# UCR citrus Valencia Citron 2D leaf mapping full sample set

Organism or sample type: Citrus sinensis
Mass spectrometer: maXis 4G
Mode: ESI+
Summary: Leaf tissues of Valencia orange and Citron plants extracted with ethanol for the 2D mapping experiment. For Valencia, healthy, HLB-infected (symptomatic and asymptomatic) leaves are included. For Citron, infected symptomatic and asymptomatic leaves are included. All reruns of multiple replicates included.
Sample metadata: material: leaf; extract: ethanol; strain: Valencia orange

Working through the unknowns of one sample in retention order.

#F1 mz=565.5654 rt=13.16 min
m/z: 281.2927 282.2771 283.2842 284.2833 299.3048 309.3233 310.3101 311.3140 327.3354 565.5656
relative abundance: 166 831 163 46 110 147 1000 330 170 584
assignment: [C18H37N2+] [C18H36NO+] - - [C18H39N2O+] [C20H41N2+] [C20H40NO+] - [C20H43N2O+] [C36H73N2O2+ (precursor)]
-> [M+H]+ of C36H72N2O2; probably N-[2-(hexadecanoylamino)ethyl]octadecanamide, CCCCCCCCCCCCCCCCCC(=O)NCCNC(=O)CCCCCCCCCCCCCCC or a near isomer. Confidence 0.72.
Candidates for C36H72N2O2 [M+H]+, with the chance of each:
  N-[2-(hexadecanoylamino)ethyl]octadecanamide, CCCCCCCCCCCCCCCCCC(=O)NCCNC(=O)CCCCCCCCCCCCCCC 72%
  not listed 28%

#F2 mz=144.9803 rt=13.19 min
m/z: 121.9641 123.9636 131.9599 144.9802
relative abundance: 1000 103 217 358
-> Likely inorganic or metal-containing ion. Confidence 0.80.

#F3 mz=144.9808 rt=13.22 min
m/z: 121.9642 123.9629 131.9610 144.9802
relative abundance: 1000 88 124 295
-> Likely inorganic or metal-containing ion. Confidence 0.80.

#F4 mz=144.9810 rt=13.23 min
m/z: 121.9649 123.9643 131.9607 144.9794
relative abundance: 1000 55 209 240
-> Likely inorganic or metal-containing ion. Confidence 0.80.

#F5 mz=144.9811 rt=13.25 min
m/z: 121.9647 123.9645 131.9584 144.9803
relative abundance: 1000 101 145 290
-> Likely inorganic or metal-containing ion. Confidence 0.80.

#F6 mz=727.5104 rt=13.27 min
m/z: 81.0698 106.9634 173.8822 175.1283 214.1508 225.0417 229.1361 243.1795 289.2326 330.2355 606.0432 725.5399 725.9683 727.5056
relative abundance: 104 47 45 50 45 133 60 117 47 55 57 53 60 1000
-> Small ions: 81.0698 C6H9+. Formula: undetermined. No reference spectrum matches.

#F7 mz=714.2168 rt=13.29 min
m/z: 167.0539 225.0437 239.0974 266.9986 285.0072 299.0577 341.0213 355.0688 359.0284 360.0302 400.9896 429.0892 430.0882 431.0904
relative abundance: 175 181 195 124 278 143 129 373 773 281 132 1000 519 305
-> Likely siloxane background ion. A better scan would help confirm this. Confidence 0.93.

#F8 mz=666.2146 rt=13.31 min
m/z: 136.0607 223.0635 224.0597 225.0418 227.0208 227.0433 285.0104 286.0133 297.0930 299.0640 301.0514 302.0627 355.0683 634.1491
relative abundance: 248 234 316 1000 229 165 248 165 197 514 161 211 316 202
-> Likely siloxane background ion. A better scan would help confirm this. Confidence 0.93.
